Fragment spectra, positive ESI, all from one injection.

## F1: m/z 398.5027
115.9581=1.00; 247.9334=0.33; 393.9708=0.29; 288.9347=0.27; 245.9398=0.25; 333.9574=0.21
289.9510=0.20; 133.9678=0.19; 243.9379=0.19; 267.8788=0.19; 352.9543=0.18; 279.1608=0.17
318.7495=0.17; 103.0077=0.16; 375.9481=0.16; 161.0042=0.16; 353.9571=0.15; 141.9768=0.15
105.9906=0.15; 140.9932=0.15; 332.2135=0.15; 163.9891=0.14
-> Likely inorganic or metal-containing ion. A better scan would help confirm this. Retention time: 2.0 min.

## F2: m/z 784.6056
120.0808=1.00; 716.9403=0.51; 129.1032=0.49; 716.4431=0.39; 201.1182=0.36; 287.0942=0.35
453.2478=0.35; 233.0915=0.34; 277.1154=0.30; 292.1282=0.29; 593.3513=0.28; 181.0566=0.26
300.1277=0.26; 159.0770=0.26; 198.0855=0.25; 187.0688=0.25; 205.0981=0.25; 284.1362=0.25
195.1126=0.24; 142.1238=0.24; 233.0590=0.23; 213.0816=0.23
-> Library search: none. No confident formula. Retention time: 6.8 min.

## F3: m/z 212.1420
120.0806=1.00 (C8H10N+ loss of C7H8); 169.0884=0.45; 170.0950=0.41 (C12H12N+ loss of C3H6); 212.1428=0.37 (C15H18N+ precursor); 93.0570=0.13; 143.0877=0.10
168.0761=0.10; 157.0614=0.08; 117.0456=0.08; 121.8443=0.08; 118.0659=0.08 (C8H8N+ loss of C7H10); 133.0919=0.07
119.9233=0.07; 132.9833=0.07; 119.0802=0.07; 152.0606=0.07; 177.0167=0.07; 196.9859=0.07
196.1165=0.07; 171.1006=0.07; 95.0652=0.06; 99.0581=0.06
-> Likely formula C15H17N ([M+H]+, ion C15H18N+). Retention time: 9.5 min.

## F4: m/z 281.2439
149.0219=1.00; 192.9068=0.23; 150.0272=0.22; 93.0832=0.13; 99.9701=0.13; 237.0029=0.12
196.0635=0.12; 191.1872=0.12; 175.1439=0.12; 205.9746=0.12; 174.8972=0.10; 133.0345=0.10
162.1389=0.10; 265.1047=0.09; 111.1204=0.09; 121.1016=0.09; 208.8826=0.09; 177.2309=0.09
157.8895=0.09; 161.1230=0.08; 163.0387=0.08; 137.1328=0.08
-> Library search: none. No confident formula. Retention time: 10.2 min.

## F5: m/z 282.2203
282.2201=1.00 (C20H28N+ precursor); 134.0963=0.91 (C9H12N+); 210.1270=0.23 (C15H16N+ loss of C5H12); 192.8697=0.15; 211.1324=0.14; 150.0268=0.11
106.0644=0.10 (C7H8N+); 215.9039=0.09; 141.1846=0.08; 93.0583=0.07; 177.9806=0.07; 116.9724=0.07
184.9449=0.07; 83.1094=0.07; 205.0001=0.07; 149.1339=0.07; 160.8808=0.07; 220.8821=0.06
119.0671=0.06; 217.8665=0.06; 200.9082=0.06; 245.2221=0.06
-> Likely formula C20H27N ([M+H]+, ion C20H28N+). Retention time: 11.4 min.
Ranked candidates for C20H27N [M+H]+: N-phenyl-4-(2,4,4-trimethylpentan-2-yl)aniline, CC(C)(C)CC(C)(C)c1ccc(Nc2ccccc2)cc1, p=0.30; DBDPA, CC(C)(C)c1ccc(Nc2ccc(C(C)(C)C)cc2)cc1, p=0.16; none of these, p=0.54

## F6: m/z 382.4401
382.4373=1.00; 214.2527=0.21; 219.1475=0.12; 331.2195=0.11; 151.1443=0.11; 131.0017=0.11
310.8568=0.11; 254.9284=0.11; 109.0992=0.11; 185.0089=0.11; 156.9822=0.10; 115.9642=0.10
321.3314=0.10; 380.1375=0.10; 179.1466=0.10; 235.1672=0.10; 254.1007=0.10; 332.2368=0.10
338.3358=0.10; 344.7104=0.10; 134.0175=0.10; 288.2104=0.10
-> Ion formula probably C26H56N+. Some main peaks are unassigned, so the spectrum may be mixed. Retention time: 11.8 min.

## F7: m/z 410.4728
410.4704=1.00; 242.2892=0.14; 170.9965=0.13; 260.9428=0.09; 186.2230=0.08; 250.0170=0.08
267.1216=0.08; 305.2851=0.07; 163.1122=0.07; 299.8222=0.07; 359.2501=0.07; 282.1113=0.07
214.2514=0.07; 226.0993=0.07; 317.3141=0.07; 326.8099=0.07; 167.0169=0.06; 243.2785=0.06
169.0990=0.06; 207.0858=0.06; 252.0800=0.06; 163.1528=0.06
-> Ion formula probably C28H60N+. A better scan would help confirm this. Retention time: 12.4 min.

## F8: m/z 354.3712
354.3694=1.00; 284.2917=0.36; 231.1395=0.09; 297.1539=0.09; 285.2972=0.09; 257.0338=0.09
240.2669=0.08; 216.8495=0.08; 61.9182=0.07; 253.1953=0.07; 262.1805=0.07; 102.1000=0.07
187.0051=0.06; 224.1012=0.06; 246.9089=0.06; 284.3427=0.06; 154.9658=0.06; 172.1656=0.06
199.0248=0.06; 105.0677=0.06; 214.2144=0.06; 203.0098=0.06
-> Ion formula C23H48NO+; adduct and structure open. A better scan would help confirm this. Retention time: 12.9 min.

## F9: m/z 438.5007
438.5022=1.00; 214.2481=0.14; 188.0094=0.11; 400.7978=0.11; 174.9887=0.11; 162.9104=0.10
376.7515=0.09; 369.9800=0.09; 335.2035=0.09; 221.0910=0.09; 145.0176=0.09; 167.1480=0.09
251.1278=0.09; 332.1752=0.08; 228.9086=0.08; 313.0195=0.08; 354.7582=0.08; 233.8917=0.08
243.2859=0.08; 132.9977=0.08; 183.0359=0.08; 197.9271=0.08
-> Ion formula probably C30H64N+. A better scan would help confirm this. Retention time: 12.9 min.

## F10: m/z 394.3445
394.3447=1.00 (C28H44N+ precursor); 134.0954=0.16 (C9H12N+); 322.2503=0.07 (C23H32N+ loss of C5H12); 323.2571=0.05; 135.0990=0.02; 324.2608=0.01
252.1764=0.01; 282.2185=0.01; 133.0899=0.01
-> [M+H]+ of C28H43N; best candidate, uncertain: DODPA, CC(C)(C)CC(C)(C)c1ccc(Nc2ccc(C(C)(C)CC(C)(C)C)cc2)cc1. Likely class: Benzene and substituted derivatives. Retention time: 13.4 min.
Ranked candidates for C28H43N [M+H]+: DODPA, CC(C)(C)CC(C)(C)c1ccc(Nc2ccc(C(C)(C)CC(C)(C)C)cc2)cc1, p=0.57; CCCCCC(C)(C)c1ccc(Nc2ccc(C(C)(C)CCCCC)cc2)cc1, p=0.12; CCC(C)(C)C(C)(C)c1ccc(Nc2ccc(C(C)(C)C(C)(C)CC)cc2)cc1, p=0.04; none of these, p=0.27

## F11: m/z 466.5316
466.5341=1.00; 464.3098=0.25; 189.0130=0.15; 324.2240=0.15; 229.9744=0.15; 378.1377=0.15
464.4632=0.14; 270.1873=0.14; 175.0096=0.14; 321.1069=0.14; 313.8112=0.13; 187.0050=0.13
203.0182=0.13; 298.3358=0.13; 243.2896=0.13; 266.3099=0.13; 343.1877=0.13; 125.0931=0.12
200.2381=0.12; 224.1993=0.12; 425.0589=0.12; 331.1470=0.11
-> Ion formula probably C32H68N+. A better scan would help confirm this. Some main peaks are unassigned, so the spectrum may be mixed. Retention time: 13.5 min.

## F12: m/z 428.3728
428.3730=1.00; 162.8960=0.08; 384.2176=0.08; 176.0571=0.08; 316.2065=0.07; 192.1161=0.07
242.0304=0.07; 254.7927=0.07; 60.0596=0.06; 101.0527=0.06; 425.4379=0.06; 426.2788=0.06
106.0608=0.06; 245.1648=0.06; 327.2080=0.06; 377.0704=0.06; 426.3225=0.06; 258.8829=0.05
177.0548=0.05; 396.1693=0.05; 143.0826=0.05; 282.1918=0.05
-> Ion formula probably C25H50NO4+. A better scan would help confirm this. Retention time: 14.3 min.

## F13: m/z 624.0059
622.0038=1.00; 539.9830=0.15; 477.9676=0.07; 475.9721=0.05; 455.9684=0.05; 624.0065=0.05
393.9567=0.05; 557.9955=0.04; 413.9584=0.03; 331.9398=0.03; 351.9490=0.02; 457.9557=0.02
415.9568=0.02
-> Likely inorganic or metal-containing ion. Retention time: 14.6 min.

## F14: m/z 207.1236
148.0865=1.00 (C8H10N3+ loss of C2H5NO); 165.1112=0.44; 166.0983=0.26 (C8H12N3O+ loss of C2H3N); 150.0669=0.24 (C7H8N3O+ loss of C3H7N); 124.0871=0.21 (C6H10N3+ loss of C4H5NO); 149.0703=0.17 (C8H9N2O+ loss of C2H6N2)
166.1204=0.12; 149.0909=0.10; 146.0825=0.09; 106.0686=0.09; 161.1072=0.08; 166.0679=0.08
117.0692=0.08; 123.0504=0.08; 122.0550=0.08; 105.0413=0.07; 131.0382=0.07; 108.0698=0.07
107.0608=0.07 (C6H7N2+); 188.1077=0.07; 123.0959=0.06; 190.0949=0.06
-> Ion formula probably C10H15N4O+. Retention time: 16.2 min.

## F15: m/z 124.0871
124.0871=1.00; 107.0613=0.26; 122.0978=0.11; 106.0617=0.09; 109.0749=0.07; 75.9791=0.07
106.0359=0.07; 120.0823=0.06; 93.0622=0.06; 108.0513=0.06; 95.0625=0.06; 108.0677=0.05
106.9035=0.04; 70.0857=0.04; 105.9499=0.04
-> Likely formula C6H9N3 ([M+H]+, ion C6H10N3+). Retention time: 16.2 min.

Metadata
Instrument: maXis
Study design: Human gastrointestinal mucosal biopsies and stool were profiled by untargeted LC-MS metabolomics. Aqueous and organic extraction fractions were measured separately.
Run type: blank
Method: aqueous extract, maXis
Dataset: Human dataset
Tags: Human, Gastrointestinal tract
